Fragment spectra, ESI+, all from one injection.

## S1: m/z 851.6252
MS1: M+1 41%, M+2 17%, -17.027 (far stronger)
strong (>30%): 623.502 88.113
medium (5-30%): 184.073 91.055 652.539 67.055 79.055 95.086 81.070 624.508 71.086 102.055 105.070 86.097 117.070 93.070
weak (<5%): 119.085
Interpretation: A weak lead: PC 40:6, C48H84NO8P, [M+NH4]+. This ion alone may not settle the call. (p = 0.58). Retention time: 404 s. CE 40.
Assigned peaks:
- 67.055 = C5H7+
- 71.086 = C5H11+
- 79.055 = C6H7+
- 81.070 = C6H9+
- 86.097 = C5H12N+
- 88.113 = C5H14N+
- 91.055 = C7H7+
- 93.070 = C7H9+
- 95.086 = C7H11+
- 102.055 = C4H8NO2+
- 105.070 = C8H9+
- 117.070 = C9H9+
- 119.085 = C9H11+

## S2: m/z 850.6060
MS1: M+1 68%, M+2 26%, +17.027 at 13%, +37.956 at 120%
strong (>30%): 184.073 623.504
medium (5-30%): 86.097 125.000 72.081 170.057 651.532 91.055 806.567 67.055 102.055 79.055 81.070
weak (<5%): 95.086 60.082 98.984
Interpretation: Small ions: 102.055 C4H8NO2+, 91.055 C7H7+, 86.097 C5H12N+, 81.070 C6H9+, 79.055 C6H7+, 72.081 C4H10N+, 67.055 C5H7+. Retention time: 400 s. CE 40.

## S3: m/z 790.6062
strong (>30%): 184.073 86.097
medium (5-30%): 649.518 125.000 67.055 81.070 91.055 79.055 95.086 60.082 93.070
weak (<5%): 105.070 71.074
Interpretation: Small ions: 95.086 C7H11+, 93.070 C7H9+, 91.055 C7H7+, 86.097 C5H12N+, 81.070 C6H9+, 79.055 C6H7+, 67.055 C5H7+, 60.082 C3H10N+. The spectrum may be mixed. Retention time: 402 s. CE 40.

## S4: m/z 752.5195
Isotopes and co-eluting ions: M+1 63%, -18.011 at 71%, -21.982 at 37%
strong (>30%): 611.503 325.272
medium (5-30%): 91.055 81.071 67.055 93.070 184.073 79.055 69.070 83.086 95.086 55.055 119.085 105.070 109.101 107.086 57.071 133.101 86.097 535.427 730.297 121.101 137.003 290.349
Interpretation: The ion is C42H75NO8P+. Likely class: Glycerophospholipids. (p = 0.90). Retention time: 391 s. CE 40.
Assigned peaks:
- 55.055 = C4H7+
- 57.071 = C4H9+
- 67.055 = C5H7+
- 69.070 = C5H9+
- 79.055 = C6H7+
- 81.071 = C6H9+
- 83.086 = C6H11+
- 86.097 = C5H12N+
- 91.055 = C7H7+
- 93.070 = C7H9+
- 95.086 = C7H11+
- 105.070 = C8H9+
- 107.086 = C8H11+
- 109.101 = C8H13+
- 119.085 = C9H11+
- 121.101 = C9H13+
- 133.101 = C10H13+
- 535.427 = C33H60O3P+

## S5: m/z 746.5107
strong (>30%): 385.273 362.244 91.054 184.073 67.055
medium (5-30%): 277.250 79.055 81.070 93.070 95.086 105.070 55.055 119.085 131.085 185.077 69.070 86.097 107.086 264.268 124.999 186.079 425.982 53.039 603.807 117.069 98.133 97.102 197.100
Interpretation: C43H73NO7P+; most likely C43H72NO7P as [M+H]+. No structure assigned. Likely class: Glycerophospholipids. (p = 0.80). Retention time: 413 s. CE 40.
Assigned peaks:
- 53.039 = C4H5+
- 55.055 = C4H7+
- 67.055 = C5H7+
- 69.070 = C5H9+
- 79.055 = C6H7+
- 81.070 = C6H9+
- 86.097 = C5H12N+
- 91.054 = C7H7+
- 93.070 = C7H9+
- 95.086 = C7H11+
- 97.102 = C7H13+
- 105.070 = C8H9+
- 107.086 = C8H11+
- 117.069 = C9H9+
- 119.085 = C9H11+
- 124.999 = C2H6O4P+
- 131.085 = C10H11+
- 264.268 = C18H34N+
- 362.244 = C22H34O4+•

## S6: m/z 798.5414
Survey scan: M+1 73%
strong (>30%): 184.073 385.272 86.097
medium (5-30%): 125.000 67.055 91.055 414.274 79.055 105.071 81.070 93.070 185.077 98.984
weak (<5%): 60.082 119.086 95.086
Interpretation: Small ions: 105.071 C8H9+, 93.070 C7H9+, 91.055 C7H7+, 86.097 C5H12N+, 81.070 C6H9+, 79.055 C6H7+, 67.055 C5H7+. Retention time: 408 s. CE 40.

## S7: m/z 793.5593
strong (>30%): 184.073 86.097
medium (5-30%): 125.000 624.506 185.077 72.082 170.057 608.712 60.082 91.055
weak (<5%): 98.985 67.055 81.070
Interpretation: Ion formula probably C45H79NO8P+. The spectrum may be mixed. Retention time: 398 s. CE 40.

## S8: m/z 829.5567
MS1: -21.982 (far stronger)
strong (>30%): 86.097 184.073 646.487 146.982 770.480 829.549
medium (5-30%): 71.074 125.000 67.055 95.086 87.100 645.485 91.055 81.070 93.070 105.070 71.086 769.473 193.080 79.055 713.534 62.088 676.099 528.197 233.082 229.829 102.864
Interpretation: Ion formula probably C46H80NNaO8P+. Likely class: Glycerophospholipids. What was isolated is the M+1 isotope of that ion. (p = 0.78). Retention time: 398 s. CE 40.

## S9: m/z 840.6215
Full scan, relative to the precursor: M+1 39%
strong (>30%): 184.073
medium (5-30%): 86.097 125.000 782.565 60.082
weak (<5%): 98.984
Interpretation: Small ions: 86.097 C5H12N+, 60.082 C3H10N+. Retention time: 406 s. CE 40.

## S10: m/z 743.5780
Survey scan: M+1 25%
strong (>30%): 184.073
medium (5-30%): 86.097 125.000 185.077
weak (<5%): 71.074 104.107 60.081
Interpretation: Probably PC O-34:3, C42H80NO7P, as [M+H]+. What was isolated is the M+1 isotope of that ion. (p = 0.82). Retention time: 406 s. CE 40.

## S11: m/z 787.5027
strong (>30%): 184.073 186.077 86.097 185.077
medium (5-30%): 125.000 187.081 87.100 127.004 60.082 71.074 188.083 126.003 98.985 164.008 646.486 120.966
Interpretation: Ion formula probably C43H74NNaO8P+. What was isolated is the M+1 isotope of that ion. (p = 0.73) The spectrum may be mixed. Retention time: 410 s. CE 40.

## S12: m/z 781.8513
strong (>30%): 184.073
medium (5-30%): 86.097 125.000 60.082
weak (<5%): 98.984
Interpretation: Small ions: 86.097 C5H12N+, 60.082 C3H10N+. The spectrum may be mixed. Retention time: 410 s. CE 40.

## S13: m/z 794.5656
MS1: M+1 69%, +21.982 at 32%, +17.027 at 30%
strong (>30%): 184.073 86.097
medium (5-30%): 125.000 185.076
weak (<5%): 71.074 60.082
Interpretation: Ion formula probably C45H81NO8P+. (p = 0.62). Retention time: 408 s. CE 40.
Assigned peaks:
- 60.082 = C3H10N+
- 86.097 = C5H12N+
- 125.000 = C2H6O4P+

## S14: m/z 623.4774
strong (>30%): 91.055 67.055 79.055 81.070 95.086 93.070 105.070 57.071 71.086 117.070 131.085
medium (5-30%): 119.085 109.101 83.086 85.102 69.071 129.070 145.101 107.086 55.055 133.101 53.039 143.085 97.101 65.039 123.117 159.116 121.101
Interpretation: Small ions: 143.085 C11H11+, 133.101 C10H13+, 131.085 C10H11+, 129.070 C10H9+, 123.117 C9H15+, 121.101 C9H13+, 119.085 C9H11+, 117.070 C9H9+, 109.101 C8H13+, 107.086 C8H11+, 105.070 C8H9+, 97.101 C7H13+, 95.086 C7H11+, 93.070 C7H9+, 91.055 C7H7+, 85.102 C6H13+, 83.086 C6H11+, 81.070 C6H9+, 79.055 C6H7+, 71.086 C5H11+, 69.071 C5H9+, 67.055 C5H7+, 65.039 C5H5+, 57.071 C4H9+, 55.055 C4H7+, 53.039 C4H5+. Commonly read as 91.055 (benzyl or tropylium), though other structures fit. Candidate ion formulas, none certain: C39H63N2O4+, score 0.31. The spectrum may be mixed. Retention time: 408 s. CE 40.

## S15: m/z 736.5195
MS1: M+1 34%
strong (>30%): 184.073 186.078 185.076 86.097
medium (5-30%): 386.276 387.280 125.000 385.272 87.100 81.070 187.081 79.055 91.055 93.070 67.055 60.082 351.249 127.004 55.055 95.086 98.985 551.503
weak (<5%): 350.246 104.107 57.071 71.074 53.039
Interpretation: Small ions: 95.086 C7H11+, 93.070 C7H9+, 91.055 C7H7+, 86.097 C5H12N+, 81.070 C6H9+, 79.055 C6H7+, 67.055 C5H7+, 60.082 C3H10N+, 55.055 C4H7+. Retention time: 404 s. CE 40.

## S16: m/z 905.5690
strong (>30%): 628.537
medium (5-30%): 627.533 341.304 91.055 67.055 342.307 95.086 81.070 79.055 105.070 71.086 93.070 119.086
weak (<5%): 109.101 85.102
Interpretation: Small ions: 119.086 C9H11+, 105.070 C8H9+, 95.086 C7H11+, 93.070 C7H9+, 91.055 C7H7+, 81.070 C6H9+, 79.055 C6H7+, 71.086 C5H11+, 67.055 C5H7+. The spectrum may be mixed. Retention time: 409 s. CE 40.

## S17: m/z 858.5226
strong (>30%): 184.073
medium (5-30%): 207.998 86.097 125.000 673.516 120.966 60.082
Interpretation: Small ions: 86.097 C5H12N+, 60.082 C3H10N+. The spectrum may be mixed. Retention time: 394 s. CE 40.

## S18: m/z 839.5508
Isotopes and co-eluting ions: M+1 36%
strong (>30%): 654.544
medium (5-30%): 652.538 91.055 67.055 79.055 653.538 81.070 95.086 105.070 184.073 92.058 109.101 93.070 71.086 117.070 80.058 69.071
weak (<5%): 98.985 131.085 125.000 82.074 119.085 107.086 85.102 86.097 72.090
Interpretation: The ion is C48H81NaO8P+. This ion alone may not settle the call. (p = 0.93). Retention time: 406 s. CE 40.
Assigned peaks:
- 67.055 = C5H7+
- 69.071 = C5H9+
- 71.086 = C5H11+
- 79.055 = C6H7+
- 81.070 = C6H9+
- 85.102 = C6H13+
- 91.055 = C7H7+
- 93.070 = C7H9+
- 95.086 = C7H11+
- 105.070 = C8H9+
- 107.086 = C8H11+
- 109.101 = C8H13+
- 117.070 = C9H9+
- 119.085 = C9H11+
- 131.085 = C10H11+

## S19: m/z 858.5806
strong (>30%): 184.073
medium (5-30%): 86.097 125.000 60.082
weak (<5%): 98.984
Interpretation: Ion formula probably C46H85NO11P+. Likely class: Glycerophospholipids. (p = 0.80) The spectrum may be mixed. Retention time: 406 s. CE 40.
Assigned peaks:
- 60.082 = C3H10N+
- 86.097 = C5H12N+
- 98.984 = H4O4P+
- 125.000 = C2H6O4P+

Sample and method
Sample origin: Mus musculus
Acquired on: Thermo Q Exactive Plus Orbitrap
Sample metadata: material: heart; time: 2 weeks post-surgery; method: positive ion mode, reversed phase C18; genotype: Fgf21 floxed control (wild type); treatment: transverse aortic constriction; surgery: TAC
Data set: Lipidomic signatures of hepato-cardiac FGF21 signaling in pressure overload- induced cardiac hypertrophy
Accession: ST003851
